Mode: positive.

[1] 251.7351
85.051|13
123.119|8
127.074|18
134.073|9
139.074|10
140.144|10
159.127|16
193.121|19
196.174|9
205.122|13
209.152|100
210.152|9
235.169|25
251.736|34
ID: Not annotated. Retention time: 2.8 min.

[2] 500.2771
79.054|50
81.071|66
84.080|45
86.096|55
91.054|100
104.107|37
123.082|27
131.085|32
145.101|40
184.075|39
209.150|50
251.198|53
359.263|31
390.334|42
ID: Best ion formula, uncertain: C25H43NO7P+. A better scan would help confirm this. Retention time: 2.7 min.
Annotated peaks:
  79.054: C6H7+
  81.071: C6H9+
  84.080: C5H10N+
  86.096: C5H12N+
  91.054: C7H7+
  104.107: C5H14NO+
  123.082: C8H11O+
  131.085: C10H11+
  145.101: C11H13+
  251.198: C16H27O2+
  359.263: C23H35O3+ (loss of C2H8NO4P)

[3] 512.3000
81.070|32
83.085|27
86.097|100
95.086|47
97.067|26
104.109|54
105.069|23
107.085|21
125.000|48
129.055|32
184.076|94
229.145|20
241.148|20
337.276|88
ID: Fragments with one fitting formula: 104.109 C5H14NO+, 95.086 C7H11+, 86.097 C5H12N+, 83.085 C6H11+. Commonly read as 104.109 (choline), though other structures fit. Candidate ion formulas, none certain: C23H47NO9P+ (score 0.25, explains 92%). Retention time: 2.6 min.

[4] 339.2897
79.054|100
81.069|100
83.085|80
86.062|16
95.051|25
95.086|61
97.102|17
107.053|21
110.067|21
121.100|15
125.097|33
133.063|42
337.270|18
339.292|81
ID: Fragments with one fitting formula: 97.102 C7H13+, 95.086 C7H11+, 95.051 C6H7O+, 86.062 C4H8NO+, 83.085 C6H11+. Retention time: 3.0 min.

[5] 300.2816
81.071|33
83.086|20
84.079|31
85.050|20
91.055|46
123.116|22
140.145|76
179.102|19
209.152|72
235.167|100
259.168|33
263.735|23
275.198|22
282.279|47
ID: Fragments with one fitting formula: 84.079 C5H10N+, 83.086 C6H11+, 81.071 C6H9+. Commonly read as 84.079 (lysine or pipecolate immonium), though other structures fit. Retention time: 3.0 min.

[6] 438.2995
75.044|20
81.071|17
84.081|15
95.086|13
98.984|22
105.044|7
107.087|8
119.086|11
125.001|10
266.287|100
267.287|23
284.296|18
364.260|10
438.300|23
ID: Probably LPE O-16:1, C21H44NO6P, as [M+H]+. Retention time: 3.1 min.
Annotated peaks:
  75.044: C3H7O2+
  81.071: C6H9+
  84.081: C5H10N+
  95.086: C7H11+
  98.984: H4O4P+
  107.087: C8H11+
  119.086: C9H11+
  266.287: C18H36N+ (loss of C3H9O6P)
  284.296: C18H38NO+ (loss of C3H7O5P)
  364.260: C18H39NO4P+ (loss of C3H6O2)
  438.300: C21H45NO6P+ precursor

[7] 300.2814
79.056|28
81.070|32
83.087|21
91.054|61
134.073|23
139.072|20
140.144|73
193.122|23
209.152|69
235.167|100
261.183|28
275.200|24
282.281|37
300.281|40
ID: Fragments with one fitting formula: 83.087 C6H11+, 79.056 C6H7+. Retention time: 3.0 min.

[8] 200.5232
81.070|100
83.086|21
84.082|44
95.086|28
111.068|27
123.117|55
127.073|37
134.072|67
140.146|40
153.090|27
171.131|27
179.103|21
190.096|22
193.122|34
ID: Unknown. Retention time: 2.6 min.

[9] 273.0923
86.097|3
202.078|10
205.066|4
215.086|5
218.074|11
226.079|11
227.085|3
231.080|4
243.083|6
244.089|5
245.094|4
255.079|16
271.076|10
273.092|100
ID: Precursor loses CH2O to 243.083, C2H2O to 231.080. Fragments with one fitting formula: 86.097 C5H12N+. Commonly read as 86.097 (leucine or isoleucine immonium), though other structures fit. Candidate ion formulas, none certain: C11H17N2O4S+ (score 0.14, explains 92%). Retention time: 2.7 min.

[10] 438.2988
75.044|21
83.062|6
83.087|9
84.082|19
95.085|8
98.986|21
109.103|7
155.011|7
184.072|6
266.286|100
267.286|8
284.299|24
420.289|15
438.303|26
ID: Probably LPE O-16:1, C21H44NO6P, as [M+H]+. Retention time: 3.2 min.
Annotated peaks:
  75.044: C3H7O2+
  83.087: C6H11+
  84.082: C5H10N+
  95.085: C7H11+
  98.986: H4O4P+
  109.103: C8H13+
  155.011: C3H8O5P+
  266.286: C18H36N+ (loss of C3H9O6P)
  420.289: C21H43NO5P+ (loss of H2O)
  438.303: C21H45NO6P+ precursor

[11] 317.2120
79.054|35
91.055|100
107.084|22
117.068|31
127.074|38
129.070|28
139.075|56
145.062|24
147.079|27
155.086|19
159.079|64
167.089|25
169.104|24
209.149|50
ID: Ion C20H29O3+, likely [M+H]+ of C20H28O3; structure open. Retention time: 2.7 min.
Annotated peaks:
  79.054: C6H7+
  91.055: C7H7+
  107.084: C8H11+
  117.068: C9H9+
  127.074: C7H11O2+ (loss of C13H18O)
  129.070: C10H9+ (loss of C10H20O3)
  139.075: C8H11O2+ (loss of C12H18O)
  147.079: C10H11O+ (loss of C10H18O2)
  155.086: C12H11+ (loss of C8H18O3)
  159.079: C11H11O+ (loss of C9H18O2)

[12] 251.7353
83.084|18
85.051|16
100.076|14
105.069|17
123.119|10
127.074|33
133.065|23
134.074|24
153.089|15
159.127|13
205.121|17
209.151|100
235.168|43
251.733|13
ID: No confident match or formula. Retention time: 2.7 min.

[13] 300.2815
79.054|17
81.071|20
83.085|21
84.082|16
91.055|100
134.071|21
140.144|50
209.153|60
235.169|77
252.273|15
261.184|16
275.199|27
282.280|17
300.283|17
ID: Fragments with one fitting formula: 84.082 C5H10N+, 83.085 C6H11+, 81.071 C6H9+. Commonly read as 84.082 (lysine or pipecolate immonium), though other structures fit. Retention time: 3.0 min.

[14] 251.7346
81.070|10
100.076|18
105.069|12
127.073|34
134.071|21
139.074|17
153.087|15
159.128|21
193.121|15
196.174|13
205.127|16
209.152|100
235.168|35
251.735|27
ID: Unknown. Retention time: 2.7 min.

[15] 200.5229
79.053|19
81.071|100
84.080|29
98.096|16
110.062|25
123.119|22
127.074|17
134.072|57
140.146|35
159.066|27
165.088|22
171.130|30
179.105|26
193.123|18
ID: No annotation. Retention time: 2.7 min.

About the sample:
Sample origin: Mus musculus
Acquired on: maXis
Study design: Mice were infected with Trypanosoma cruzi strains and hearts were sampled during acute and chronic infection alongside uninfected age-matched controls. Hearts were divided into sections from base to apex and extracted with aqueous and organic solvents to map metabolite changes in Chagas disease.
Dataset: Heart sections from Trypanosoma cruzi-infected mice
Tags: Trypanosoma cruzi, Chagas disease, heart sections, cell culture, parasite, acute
